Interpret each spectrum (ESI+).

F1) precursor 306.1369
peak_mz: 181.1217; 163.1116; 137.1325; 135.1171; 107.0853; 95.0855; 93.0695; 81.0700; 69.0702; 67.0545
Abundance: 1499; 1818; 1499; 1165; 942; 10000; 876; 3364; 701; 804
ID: Tentative composition C13H24NO5S+. tR 3.1 min.
Peaks:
181.1217 C11H17O2+
163.1116 C11H15O+
137.1325 C10H17+
135.1171 C10H15+
107.0853 C8H11+
95.0855 C7H11+
93.0695 C7H9+
81.0700 C6H9+
69.0702 C5H9+
67.0545 C5H7+

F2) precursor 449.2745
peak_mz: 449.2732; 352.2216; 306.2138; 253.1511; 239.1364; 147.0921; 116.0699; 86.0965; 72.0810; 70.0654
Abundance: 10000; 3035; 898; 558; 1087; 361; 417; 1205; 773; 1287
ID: Likely formula C21H38N4O5 ([M+Na]+, ion C21H38N4NaO5+). This ion alone may not settle the call. tR 2.9 min.
Peaks:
449.2732 precursor
306.2138 C15H29N3NaO2+
239.1364 C10H20N2NaO3+
147.0921 C9H11N2+
116.0699 C5H10NO2+
86.0965 C5H12N+
72.0810 C4H10N+
70.0654 C4H8N+

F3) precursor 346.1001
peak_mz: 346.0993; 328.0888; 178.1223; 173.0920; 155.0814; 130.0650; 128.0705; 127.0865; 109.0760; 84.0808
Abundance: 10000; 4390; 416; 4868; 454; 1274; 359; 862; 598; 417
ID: Mass differences fit H2O to 328.0888. Small ions: 173.0920 C7H13N2O3+, 155.0814 C7H11N2O2+, 130.0650 C9H8N+, 128.0705 C6H10NO2+, 127.0865 C6H11N2O+, 109.0760 C6H9N2+, 84.0808 C5H10N+. Commonly read as 130.0650 (indole methylene), though other structures fit. Tentative formulas, best first: C11H16N5O8+ (score 0.29, explains 94%); C14H17N3NaO6+ (score 0.10, explains 93%). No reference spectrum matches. tR 2.9 min.

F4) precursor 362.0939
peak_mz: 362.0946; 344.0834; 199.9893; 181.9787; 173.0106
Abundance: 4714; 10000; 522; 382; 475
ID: Mass differences fit H2O to 344.0834. Tentative formulas, best first: C22H17ClNO2+ (score 0.55, explains 74%). The first would be C22H16ClNO2 as [M+H]+. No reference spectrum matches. tR 3.0 min.

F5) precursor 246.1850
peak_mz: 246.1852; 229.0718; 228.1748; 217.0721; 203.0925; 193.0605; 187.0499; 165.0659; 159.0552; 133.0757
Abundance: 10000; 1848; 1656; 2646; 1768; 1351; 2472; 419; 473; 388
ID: Tentative composition C16H24NO+. tR 2.5 min.

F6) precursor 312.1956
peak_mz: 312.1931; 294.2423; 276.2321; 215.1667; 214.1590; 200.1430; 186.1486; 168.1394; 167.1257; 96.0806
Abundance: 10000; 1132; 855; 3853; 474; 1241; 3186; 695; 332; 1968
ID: Small ions: 96.0806 C6H10N+. Tentative formulas, best first: C20H26NO2+ (score 0.49, explains 66%). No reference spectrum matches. tR 3.4 min.

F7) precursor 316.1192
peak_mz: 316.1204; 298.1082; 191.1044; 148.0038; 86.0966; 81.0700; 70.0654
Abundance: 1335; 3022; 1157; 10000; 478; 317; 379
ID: Tentative composition C12H23NNaO5S+. tR 2.6 min.
Peaks:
316.1204 precursor
298.1082 C12H21NNaO4S+
191.1044 C10H16NaO2+
148.0038 C2H7NNaO3S+
86.0966 C5H12N+

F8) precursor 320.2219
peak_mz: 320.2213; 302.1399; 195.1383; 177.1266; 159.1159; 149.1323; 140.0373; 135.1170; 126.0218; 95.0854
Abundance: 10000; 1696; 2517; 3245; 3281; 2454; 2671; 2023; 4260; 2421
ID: Ion formula C19H30NO3+; adduct and structure open. tR 3.0 min.
Peaks:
320.2213 precursor
195.1383 C12H19O2+
177.1266 C12H17O+
159.1159 C12H15+
149.1323 C11H17+
135.1170 C10H15+
95.0854 C7H11+

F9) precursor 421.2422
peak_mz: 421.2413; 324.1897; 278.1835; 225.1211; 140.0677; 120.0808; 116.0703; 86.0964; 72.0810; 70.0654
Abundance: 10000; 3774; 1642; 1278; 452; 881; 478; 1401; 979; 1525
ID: Small ions: 120.0808 C8H10N+, 116.0703 C5H10NO2+, 86.0964 C5H12N+, 72.0810 C4H10N+, 70.0654 C4H8N+. Commonly read as 120.0808 (phenylalanine immonium), 86.0964 (leucine or isoleucine immonium), 70.0654 (proline immonium), though other structures fit. No formula scored well. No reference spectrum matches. tR 2.7 min.

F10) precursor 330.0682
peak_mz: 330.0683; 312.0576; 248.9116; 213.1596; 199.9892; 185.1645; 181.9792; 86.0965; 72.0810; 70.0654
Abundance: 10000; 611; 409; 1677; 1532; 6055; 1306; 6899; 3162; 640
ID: Small ions: 86.0965 C5H12N+, 72.0810 C4H10N+, 70.0654 C4H8N+. Commonly read as 86.0965 (leucine or isoleucine immonium), though other structures fit. No formula scored well. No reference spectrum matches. tR 2.4 min.

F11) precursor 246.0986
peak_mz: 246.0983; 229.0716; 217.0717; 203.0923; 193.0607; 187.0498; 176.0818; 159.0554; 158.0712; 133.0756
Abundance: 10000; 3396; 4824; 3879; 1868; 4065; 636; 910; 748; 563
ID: [M+H]+ of C11H11N5O2; best candidate, uncertain: N=C1NC(=O)C(=C2CCNC(=O)c3[nH]ccc32)N1. tR 2.5 min.
Peaks:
246.0983 precursor
229.0716 C11H9N4O2+
217.0717 C10H9N4O2+
203.0923 C10H11N4O+
187.0498 C10H7N2O2+
176.0818 C9H10N3O+
159.0554 C9H7N2O+
158.0712 C9H8N3+
133.0756 C8H9N2+
Candidates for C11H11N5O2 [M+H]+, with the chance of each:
59% N=C1NC(=O)C(=C2CCNC(=O)c3[nH]ccc32)N1
6% NC1=NC(=C2CNC(=O)c3[nH]ccc3C2)C(=O)N1
35% other

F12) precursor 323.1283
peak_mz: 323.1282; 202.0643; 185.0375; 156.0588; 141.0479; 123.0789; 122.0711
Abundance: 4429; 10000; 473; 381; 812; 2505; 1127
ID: Small ions: 122.0711 C6H8N3+. Tentative formulas, best first: C13H19N6O2S+ (score 0.25, explains 91%). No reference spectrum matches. tR 2.3 min.

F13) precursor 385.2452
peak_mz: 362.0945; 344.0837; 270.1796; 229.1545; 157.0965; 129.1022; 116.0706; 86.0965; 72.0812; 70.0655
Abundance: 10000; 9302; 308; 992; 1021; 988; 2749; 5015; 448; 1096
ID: Tentative composition C18H33N4O5+. This scan alone may not settle the call. Some main peaks are unassigned, so the spectrum may be mixed. tR 2.8 min.

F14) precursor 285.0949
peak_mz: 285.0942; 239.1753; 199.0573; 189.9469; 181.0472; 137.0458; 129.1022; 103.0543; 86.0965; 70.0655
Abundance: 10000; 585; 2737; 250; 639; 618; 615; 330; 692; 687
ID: Small ions: 137.0458 C5H5N4O+, 129.1022 C6H13N2O+, 103.0543 C8H7+, 70.0655 C4H8N+. Commonly read as 70.0655 (proline immonium), though other structures fit. Tentative formulas, best first: C9H13N6O5+ (score 0.08, explains 74%). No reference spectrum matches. tR 2.7 min.

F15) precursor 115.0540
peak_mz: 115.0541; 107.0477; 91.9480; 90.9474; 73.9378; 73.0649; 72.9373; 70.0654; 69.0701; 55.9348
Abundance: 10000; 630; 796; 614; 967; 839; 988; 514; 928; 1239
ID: No formula scored well. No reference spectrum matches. tR 3.0 min.

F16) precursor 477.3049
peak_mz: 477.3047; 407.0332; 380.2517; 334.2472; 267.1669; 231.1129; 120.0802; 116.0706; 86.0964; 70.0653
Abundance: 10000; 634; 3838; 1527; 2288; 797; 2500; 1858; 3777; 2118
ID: Tentatively Ile-Ile-Ile-Pro, CCC(C)C(N)C(=O)NC(C(=O)NC(C(=O)N1CCCC1C(=O)O)C(C)CC)C(C)CC or a related isomer (C23H42N4O5, [M+Na]+). tR 3.3 min.
Peaks:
477.3047 precursor
380.2517 C18H35N3NaO4+
231.1129 C13H15N2O2+
120.0802 C8H10N+
116.0706 C5H10NO2+
86.0964 C5H12N+
70.0653 C4H8N+
Candidates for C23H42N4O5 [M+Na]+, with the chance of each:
66% Ile-Ile-Ile-Pro, CCC(C)C(N)C(=O)NC(C(=O)NC(C(=O)N1CCCC1C(=O)O)C(C)CC)C(C)CC
34% other

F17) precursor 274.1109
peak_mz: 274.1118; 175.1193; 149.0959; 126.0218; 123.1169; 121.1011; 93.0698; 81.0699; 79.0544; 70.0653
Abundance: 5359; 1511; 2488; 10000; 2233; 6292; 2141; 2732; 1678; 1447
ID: Tentative composition C12H20NO4S+. tR 2.5 min.
Peaks:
274.1118 precursor
149.0959 C10H13O+
126.0218 C2H8NO3S+
123.1169 C9H15+
121.1011 C9H13+
93.0698 C7H9+
81.0699 C6H9+
79.0544 C6H7+
70.0653 C4H8N+

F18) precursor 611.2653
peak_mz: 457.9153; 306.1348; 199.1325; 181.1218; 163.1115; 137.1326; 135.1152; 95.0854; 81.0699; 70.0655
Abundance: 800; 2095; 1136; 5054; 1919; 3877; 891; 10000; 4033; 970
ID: Tentative composition C26H47N2O10S2+. This ion alone may not settle the call. tR 3.0 min.
Peaks:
306.1348 C17H24NS2+
199.1325 C11H19O3+
181.1218 C11H17O2+
163.1115 C11H15O+
137.1326 C10H17+
95.0854 C7H11+
81.0699 C6H9+
70.0655 C4H8N+

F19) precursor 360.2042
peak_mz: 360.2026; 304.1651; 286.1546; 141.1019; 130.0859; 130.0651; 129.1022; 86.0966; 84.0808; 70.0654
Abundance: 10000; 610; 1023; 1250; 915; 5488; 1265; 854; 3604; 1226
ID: Small ions: 141.1019 C7H13N2O+, 130.0859 C6H12NO2+, 130.0651 C9H8N+, 129.1022 C6H13N2O+, 86.0966 C5H12N+, 84.0808 C5H10N+, 70.0654 C4H8N+. Commonly read as 130.0651 (indole methylene), 86.0966 (leucine or isoleucine immonium), 84.0808 (lysine or pipecolate immonium), though other structures fit. Tentative formulas, best first: C16H31N3O4P+ (score 0.50, explains 83%); C18H26N5O3+ (score 0.44, explains 97%). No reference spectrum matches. tR 2.6 min.

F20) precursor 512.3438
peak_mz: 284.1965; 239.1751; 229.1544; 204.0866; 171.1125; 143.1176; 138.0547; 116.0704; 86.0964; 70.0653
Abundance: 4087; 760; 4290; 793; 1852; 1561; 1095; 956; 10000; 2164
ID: Likely formula C25H45N5O6 ([M+H]+, ion C25H46N5O6+). tR 3.4 min.
Peaks:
284.1965 C14H26N3O3+
239.1751 C13H23N2O2+
229.1544 C11H21N2O3+
204.0866 C8H14NO5+
171.1125 C8H15N2O2+
143.1176 C7H15N2O+
138.0547 C7H8NO2+
116.0704 C5H10NO2+
86.0964 C5H12N+
70.0653 C4H8N+

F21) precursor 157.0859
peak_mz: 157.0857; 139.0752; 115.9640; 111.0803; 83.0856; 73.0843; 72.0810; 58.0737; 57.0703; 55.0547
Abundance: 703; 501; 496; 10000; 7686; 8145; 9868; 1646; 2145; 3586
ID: Likely formula C8H12O3 ([M+H]+, ion C8H13O3+). tR 3.4 min.
Peaks:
157.0857 precursor
139.0752 C8H11O2+
111.0803 C7H11O+
83.0856 C6H11+
57.0703 C4H9+
55.0547 C4H7+

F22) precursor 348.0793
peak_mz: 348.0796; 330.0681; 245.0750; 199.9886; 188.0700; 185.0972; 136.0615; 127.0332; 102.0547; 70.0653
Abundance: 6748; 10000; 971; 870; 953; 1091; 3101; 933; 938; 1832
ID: Mass differences fit H2O to 330.0681. Small ions: 136.0615 C5H6N5+, 102.0547 C4H8NO2+, 70.0653 C4H8N+. Commonly read as 136.0615 (protonated adenine), 70.0653 (proline immonium), though other structures fit. Tentative formulas, best first: C11H18N5O4S2+ (score 0.10, explains 79%). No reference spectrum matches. tR 2.3 min.

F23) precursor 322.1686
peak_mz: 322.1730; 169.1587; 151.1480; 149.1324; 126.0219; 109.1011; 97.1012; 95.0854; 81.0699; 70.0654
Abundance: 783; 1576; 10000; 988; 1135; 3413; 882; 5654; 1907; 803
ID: Tentative composition C14H28NO5S+. This scan alone may not settle the call. tR 3.3 min.
Peaks:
169.1587 C11H21O+
151.1480 C11H19+
149.1324 C11H17+
126.0219 C2H8NO3S+
109.1011 C8H13+
97.1012 C7H13+
95.0854 C7H11+
81.0699 C6H9+
70.0654 C4H8N+

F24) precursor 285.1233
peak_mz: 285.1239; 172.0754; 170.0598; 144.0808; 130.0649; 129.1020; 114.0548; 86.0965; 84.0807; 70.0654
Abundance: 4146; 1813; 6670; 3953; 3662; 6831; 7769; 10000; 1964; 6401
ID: Ion formula C16H17N2O3+; adduct and structure open. Likely class: Carboxylic acids and derivatives. tR 2.6 min.
Peaks:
285.1239 precursor
172.0754 C11H10NO+
170.0598 C11H8NO+
144.0808 C10H10N+
130.0649 C9H8N+
114.0548 C5H8NO2+
84.0807 C5H10N+
70.0654 C4H8N+

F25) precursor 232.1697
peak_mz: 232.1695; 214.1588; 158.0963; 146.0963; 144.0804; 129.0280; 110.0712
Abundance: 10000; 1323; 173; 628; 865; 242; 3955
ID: Ion formula C15H22NO+; adduct and structure open. This scan alone may not settle the call. tR 2.4 min.

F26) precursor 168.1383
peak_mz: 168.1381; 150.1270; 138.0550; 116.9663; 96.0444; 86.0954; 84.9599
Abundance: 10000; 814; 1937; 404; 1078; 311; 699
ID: Likely formula C10H17NO ([M+H]+, ion C10H18NO+). tR 3.2 min.

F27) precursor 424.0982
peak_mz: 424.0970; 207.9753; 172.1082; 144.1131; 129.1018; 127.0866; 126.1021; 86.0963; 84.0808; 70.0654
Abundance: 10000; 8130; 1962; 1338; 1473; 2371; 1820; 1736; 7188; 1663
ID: Small ions: 144.1131 C6H14N3O+, 127.0866 C6H11N2O+, 126.1021 C6H12N3+, 86.0963 C5H12N+, 84.0808 C5H10N+, 70.0654 C4H8N+. Commonly read as 86.0963 (leucine or isoleucine immonium), 84.0808 (lysine or pipecolate immonium), 70.0654 (proline immonium), though other structures fit. No formula scored well. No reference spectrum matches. tR 3.3 min.

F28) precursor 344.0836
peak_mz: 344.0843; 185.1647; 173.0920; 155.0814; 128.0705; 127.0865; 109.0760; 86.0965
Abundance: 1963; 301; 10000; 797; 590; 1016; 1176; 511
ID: Tentative formulas, best first: C11H14N5O8+ (score 0.89, explains 88%). The first would be C11H13N5O8 as [M+H]+. If C11H14N5O8+: fragment formulas: 155.0814 C7H11N2O2+, 128.0705 C6H10NO2+, 127.0865 C6H11N2O+, 109.0760 C6H9N2+. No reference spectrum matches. tR 2.8 min.

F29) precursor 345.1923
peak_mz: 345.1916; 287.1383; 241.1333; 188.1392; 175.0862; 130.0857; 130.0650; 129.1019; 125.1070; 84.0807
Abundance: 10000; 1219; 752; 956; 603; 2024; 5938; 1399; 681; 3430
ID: Tentative composition C18H25N4O3+. tR 2.4 min.
Peaks:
345.1916 precursor
287.1383 C16H19N2O3+
241.1333 C15H17N2O+
188.1392 C8H18N3O2+
175.0862 C10H11N2O+
130.0857 C6H12NO2+
130.0650 C9H8N+
129.1019 C6H13N2O+
125.1070 C7H13N2+
84.0807 C5H10N+

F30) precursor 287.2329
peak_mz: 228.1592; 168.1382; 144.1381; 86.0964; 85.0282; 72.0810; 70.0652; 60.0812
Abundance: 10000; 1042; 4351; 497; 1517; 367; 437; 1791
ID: Tentative composition C15H31N2O3+. tR 3.3 min.
Peaks:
228.1592 C12H22NO3+
168.1382 C10H18NO+
144.1381 C8H18NO+
86.0964 C5H12N+
85.0282 C4H5O2+
70.0652 C4H8N+
60.0812 C3H10N+
Candidates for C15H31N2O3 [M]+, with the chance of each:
15% CCCCCCCC(=O)NC(CC(=O)O)C[N+](C)(C)C (in silico)
85% other

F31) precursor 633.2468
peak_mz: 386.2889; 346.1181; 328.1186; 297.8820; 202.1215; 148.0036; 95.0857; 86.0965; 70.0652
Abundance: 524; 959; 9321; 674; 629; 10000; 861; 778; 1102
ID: Small ions: 95.0857 C7H11+, 86.0965 C5H12N+, 70.0652 C4H8N+. No formula scored well. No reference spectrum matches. tR 3.0 min.

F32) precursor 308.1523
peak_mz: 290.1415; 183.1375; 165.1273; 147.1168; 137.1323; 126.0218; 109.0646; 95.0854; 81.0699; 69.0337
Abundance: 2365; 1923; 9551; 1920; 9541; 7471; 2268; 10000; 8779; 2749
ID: Tentatively the lipid FA 11:1;O amide of taurine (C13H25NO5S, [M+H]+). tR 3.1 min.
Peaks:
290.1415 C13H24NO4S+
183.1375 C11H19O2+
165.1273 C11H17O+
147.1168 C11H15+
137.1323 C10H17+
126.0218 C2H8NO3S+
109.0646 C7H9O+
95.0854 C7H11+
81.0699 C6H9+
69.0337 C4H5O+

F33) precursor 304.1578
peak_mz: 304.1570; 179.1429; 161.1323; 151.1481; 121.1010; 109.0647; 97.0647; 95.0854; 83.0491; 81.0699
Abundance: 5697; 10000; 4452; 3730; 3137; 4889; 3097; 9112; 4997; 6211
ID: Likely formula C14H25NO4S ([M+H]+, ion C14H26NO4S+). tR 3.4 min.
Peaks:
304.1570 precursor
179.1429 C12H19O+
161.1323 C12H17+
151.1481 C11H19+
121.1010 C9H13+
109.0647 C7H9O+
97.0647 C6H9O+
95.0854 C7H11+
83.0491 C5H7O+
81.0699 C6H9+

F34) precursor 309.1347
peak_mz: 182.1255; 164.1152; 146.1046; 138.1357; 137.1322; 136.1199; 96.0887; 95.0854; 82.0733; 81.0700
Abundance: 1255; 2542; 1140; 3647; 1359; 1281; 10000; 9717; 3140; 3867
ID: Small ions: 137.1322 C10H17+, 95.0854 C7H11+, 81.0700 C6H9+. No formula scored well. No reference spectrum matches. tR 2.9 min.

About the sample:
Source given for the study: environmental samples
MS platform: Q Exactive
Preparation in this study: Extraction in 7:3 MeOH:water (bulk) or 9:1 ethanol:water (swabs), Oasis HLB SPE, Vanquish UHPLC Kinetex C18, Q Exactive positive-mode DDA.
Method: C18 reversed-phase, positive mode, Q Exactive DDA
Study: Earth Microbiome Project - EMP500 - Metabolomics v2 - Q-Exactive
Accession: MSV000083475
